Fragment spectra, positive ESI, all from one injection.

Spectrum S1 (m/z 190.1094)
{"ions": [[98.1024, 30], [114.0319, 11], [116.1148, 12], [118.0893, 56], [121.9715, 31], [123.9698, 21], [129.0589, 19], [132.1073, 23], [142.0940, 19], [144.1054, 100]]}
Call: Composition C8H16NO4+; not identified further. A better scan would help confirm this. Much of the strong signal is not assigned to this ion. Eluted at 24 s.

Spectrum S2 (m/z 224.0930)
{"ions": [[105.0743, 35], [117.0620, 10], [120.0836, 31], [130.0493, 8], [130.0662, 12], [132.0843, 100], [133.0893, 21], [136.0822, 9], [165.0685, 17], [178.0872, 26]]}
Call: Composition C11H14NO4+; not identified further. A better scan would help confirm this. Much of the strong signal is not assigned to this ion. Eluted at 34 s.

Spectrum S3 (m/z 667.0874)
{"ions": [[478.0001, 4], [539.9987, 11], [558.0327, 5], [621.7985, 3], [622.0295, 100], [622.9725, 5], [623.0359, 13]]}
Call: Mass differences fit C2H7N to 622.0295. No confident formula. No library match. Eluted at 99 s.

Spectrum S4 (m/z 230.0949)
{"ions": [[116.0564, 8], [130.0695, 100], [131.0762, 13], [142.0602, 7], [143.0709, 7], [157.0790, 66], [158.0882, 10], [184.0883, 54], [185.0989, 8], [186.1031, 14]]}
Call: Mass differences fit CH2O2 to 184.0883. Ranked ion formulas (unconfirmed): C9H16N3O2S+, score 0.68. Top candidate: [M+H]+ of C9H15N3O2S. Assuming C9H16N3O2S+: fragment formulas: 184.0883 C8H14N3S+, 157.0790 C7H13N2S+, 142.0602 C5H8N3O2+, 130.0695 C6H12NS+. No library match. Eluted at 142 s.

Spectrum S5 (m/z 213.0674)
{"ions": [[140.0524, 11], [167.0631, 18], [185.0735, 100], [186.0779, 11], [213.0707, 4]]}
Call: Best ion formula, uncertain: C12H9N2O2+. A better scan would help confirm this. Eluted at 160 s.

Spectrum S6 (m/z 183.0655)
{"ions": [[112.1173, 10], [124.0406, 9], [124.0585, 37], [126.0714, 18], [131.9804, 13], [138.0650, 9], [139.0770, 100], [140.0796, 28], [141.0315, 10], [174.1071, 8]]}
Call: Best ion formula, uncertain: C9H11O4+. A better scan would help confirm this. Eluted at 168 s.

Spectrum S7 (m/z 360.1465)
{"ions": [[135.0853, 75, "C6H15OS+"], [147.0875, 23], [149.1000, 27, "C7H17OS+"], [163.0733, 15, "C10H11O2+"], [175.0772, 31, "C8H15O2S+"], [175.1140, 48, "C9H19OS+"], [189.1316, 100, "C10H21OS+"], [193.1263, 35, "C9H21O2S+"], [207.1331, 17], [217.1240, 50]]}
Call: Best ion formula, uncertain: C16H26NO6S+. Confidence 0.54. Eluted at 185 s.

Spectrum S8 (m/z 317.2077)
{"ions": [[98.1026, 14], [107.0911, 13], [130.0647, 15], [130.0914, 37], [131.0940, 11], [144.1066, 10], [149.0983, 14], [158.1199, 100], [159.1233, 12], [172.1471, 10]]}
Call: Composition C15H29N2O5+; not identified further. A better scan would help confirm this. Much of the strong signal is not assigned to this ion. Eluted at 185 s.

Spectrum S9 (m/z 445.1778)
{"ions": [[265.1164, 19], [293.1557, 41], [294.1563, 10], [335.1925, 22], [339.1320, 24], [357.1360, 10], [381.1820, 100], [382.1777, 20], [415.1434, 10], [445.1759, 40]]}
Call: Mass differences fit C6H12O6 to 265.1164. Ranked ion formulas (unconfirmed): C23H29N2O5S+, score 0.11. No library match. Eluted at 187 s.

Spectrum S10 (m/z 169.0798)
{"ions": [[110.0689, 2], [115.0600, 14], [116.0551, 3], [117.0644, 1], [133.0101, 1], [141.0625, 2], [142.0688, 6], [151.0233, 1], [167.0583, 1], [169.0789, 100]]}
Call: Mass differences fit HCN to 142.0688. Small ions: 117.0644 C4H9N2O2+. No confident formula. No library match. Eluted at 194 s.

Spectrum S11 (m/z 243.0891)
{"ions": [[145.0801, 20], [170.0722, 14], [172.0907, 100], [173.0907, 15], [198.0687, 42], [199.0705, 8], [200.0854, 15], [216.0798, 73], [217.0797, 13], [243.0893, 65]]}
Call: Likely lumichrome, Cc1cc2nc3[nH]c(=O)[nH]c(=O)c3nc2cc1C (C12H10N4O2, [M+H]+). Much of the strong signal is not assigned to this ion. Eluted at 204 s.

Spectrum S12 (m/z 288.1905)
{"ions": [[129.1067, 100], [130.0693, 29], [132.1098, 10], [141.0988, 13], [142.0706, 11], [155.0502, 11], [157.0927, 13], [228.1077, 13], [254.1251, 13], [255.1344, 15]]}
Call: Best ion formula, uncertain: C13H26N3O4+. A better scan would help confirm this. Much of the strong signal is not assigned to this ion. Eluted at 206 s.

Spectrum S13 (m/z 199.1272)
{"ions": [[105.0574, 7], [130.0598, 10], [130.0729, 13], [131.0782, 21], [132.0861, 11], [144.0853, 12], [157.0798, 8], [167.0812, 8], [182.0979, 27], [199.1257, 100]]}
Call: Mass differences fit C3H6 to 157.0798. No confident formula. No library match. Eluted at 208 s.

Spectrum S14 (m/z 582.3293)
{"ions": [[144.1050, 13], [159.0946, 12], [251.1821, 24], [252.1138, 13], [395.2628, 21, "C19H39O8+"], [395.2942, 24, "C24H43O2S+"], [413.3088, 100, "C24H45O3S+"], [414.3103, 44], [431.3131, 57], [432.3272, 14]]}
Call: Best ion formula, uncertain: C27H52NO10S+. Another ion of the same compound would help confirm this. Confidence 0.89. Eluted at 220 s.

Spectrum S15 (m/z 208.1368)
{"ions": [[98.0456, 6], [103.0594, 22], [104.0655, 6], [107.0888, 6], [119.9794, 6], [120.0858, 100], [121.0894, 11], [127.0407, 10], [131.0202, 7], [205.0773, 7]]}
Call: Ranked ion formulas (unconfirmed): C9H22NO2S+, score 0.31. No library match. Eluted at 226 s.

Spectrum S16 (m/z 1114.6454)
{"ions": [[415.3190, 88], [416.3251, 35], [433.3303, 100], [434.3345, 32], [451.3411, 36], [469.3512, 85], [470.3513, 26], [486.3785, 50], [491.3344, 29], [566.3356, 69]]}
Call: Best ion formula, uncertain: C54H100NO18S2+. Another ion of the same compound would help confirm this. Confidence 0.71. Eluted at 255 s.

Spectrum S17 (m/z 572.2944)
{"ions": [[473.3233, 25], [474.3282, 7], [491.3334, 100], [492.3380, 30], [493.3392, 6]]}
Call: Best ion formula, uncertain: C27H48NaO9S+. The selected precursor is its M+1 isotope peak. Confidence 0.70. Eluted at 259 s.

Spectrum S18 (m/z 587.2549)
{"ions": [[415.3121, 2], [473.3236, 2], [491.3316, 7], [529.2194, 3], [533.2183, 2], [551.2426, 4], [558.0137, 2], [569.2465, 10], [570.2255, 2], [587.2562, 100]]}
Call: Mass differences fit NH3 to 570.2255, H2O to 569.2465. No confident formula. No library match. Eluted at 260 s.

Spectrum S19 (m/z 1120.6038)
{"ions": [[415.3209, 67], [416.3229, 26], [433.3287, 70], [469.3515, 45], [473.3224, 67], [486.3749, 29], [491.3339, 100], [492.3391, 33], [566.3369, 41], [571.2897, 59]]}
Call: Best ion formula, uncertain: C54H96NaO18S2+. The selected precursor is its M+1 isotope peak. Confidence 0.71. Eluted at 262 s.

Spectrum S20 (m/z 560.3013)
{"ions": [[253.1962, 14], [397.3101, 31], [415.3191, 76], [416.3269, 13], [433.3286, 32], [473.3185, 53, "C27H46NaO5+"], [474.3334, 15], [491.3302, 100, "C29H47O6+"], [492.3327, 37], [493.3334, 10]]}
Call: Best ion formula, uncertain: C29H47NNaO6S+. Another ion of the same compound would help confirm this. Confidence 0.77. Eluted at 262 s.

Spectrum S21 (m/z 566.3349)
{"ions": [[159.1046, 7], [253.1957, 24], [281.2259, 9, "C21H29+"], [379.2990, 12, "C24H43OS+"], [397.3090, 42, "C24H45O2S+"], [398.3118, 10], [415.3194, 100, "C24H47O3S+"], [416.3231, 30], [433.3284, 30], [434.3332, 10]]}
Call: [M+NH4]+ of C27H48O9S; a weak lead is 5beta-scymnol sulfate, CC(CCC(O)C(CO)COS(=O)(=O)O)C1CCC2C3C(O)CC4CC(O)CCC4(C)C3CC(O)C12C or something close to it. Likely class: Steroids and steroid derivatives. Confidence 0.51. Eluted at 263 s.
Ranked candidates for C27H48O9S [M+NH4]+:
  5beta-scymnol sulfate, CC(CCC(O)C(CO)COS(=O)(=O)O)C1CCC2C3C(O)CC4CC(O)CCC4(C)C3CC(O)C12C 0.18
  none of these 0.82

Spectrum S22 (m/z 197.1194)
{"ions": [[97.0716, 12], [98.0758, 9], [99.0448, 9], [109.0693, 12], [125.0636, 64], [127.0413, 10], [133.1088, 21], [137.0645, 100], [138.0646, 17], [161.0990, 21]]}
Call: Composition C11H17O3+; not identified further. A better scan would help confirm this. Much of the strong signal is not assigned to this ion. Eluted at 263 s.

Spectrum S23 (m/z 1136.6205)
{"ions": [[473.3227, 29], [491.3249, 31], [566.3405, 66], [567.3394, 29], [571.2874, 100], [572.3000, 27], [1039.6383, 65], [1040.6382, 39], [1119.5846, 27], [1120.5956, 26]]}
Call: Best ion formula, uncertain: C58H99KNO14S2+. Another ion of the same compound would help confirm this. Eluted at 269 s.

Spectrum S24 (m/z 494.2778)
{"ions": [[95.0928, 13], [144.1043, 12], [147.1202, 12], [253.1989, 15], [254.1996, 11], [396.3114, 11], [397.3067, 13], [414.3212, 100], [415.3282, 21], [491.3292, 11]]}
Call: Mass differences fit SO3 to 414.3212. No confident formula. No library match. Eluted at 273 s.

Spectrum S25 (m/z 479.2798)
{"ions": [[145.1066, 50], [147.1241, 37], [159.1211, 47, "C9H19S+"], [173.1358, 40, "C10H21S+"], [199.1518, 48, "C12H23S+"], [213.1648, 41], [253.1933, 80, "C19H25+"], [281.2240, 76, "C21H29+"], [381.3167, 99, "C27H41O+"], [399.3301, 100]]}
Call: Best ion formula, uncertain: C27H43O5S+. A better scan would help confirm this. Confidence 0.85. Eluted at 286 s.

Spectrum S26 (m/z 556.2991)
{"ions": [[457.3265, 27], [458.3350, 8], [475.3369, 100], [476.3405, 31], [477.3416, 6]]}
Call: [M+Na]+ of C27H48O8S; a weak lead is CC(CCCC(C)(O)COS(=O)(=O)O)C1CCC2C3C(O)CC4CC(O)CCC4(C)C3CC(O)C12C or something close to it. Likely class: Steroids and steroid derivatives. The selected precursor is its M+1 isotope peak. Confidence 0.67. Eluted at 286 s.

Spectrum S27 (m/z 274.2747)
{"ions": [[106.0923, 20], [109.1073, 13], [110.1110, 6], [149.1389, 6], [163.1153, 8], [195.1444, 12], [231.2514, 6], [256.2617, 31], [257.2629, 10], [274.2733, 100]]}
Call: Best ion formula, uncertain: C16H36NO2+. Eluted at 287 s.

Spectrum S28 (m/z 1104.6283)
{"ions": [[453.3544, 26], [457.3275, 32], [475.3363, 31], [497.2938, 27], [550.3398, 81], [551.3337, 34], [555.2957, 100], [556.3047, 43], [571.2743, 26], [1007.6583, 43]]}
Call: Composition C54H99NNaO16S2+; not identified further. Another ion of the same compound would help confirm this. Confidence 0.95. Eluted at 288 s.

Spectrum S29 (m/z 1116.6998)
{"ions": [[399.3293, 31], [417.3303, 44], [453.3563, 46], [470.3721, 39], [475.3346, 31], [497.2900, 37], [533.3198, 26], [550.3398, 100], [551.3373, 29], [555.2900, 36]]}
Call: Best ion formula, uncertain: C58H103N2O14S2+. The selected precursor is its M+1 isotope peak. Confidence 0.80. Eluted at 288 s.

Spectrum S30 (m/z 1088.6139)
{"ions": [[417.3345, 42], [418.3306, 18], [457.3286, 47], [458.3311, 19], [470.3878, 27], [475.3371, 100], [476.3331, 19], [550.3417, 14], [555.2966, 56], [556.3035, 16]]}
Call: Composition C54H96NaO16S2+; not identified further. The selected precursor is its M+1 isotope peak. Confidence 0.91. Eluted at 292 s.

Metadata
Source given for the study: animalia
Instrument: maXis
Preparation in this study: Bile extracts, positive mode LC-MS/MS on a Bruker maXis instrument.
Material: bile
Method: positive mode LC-MS/MS, maXis
Title: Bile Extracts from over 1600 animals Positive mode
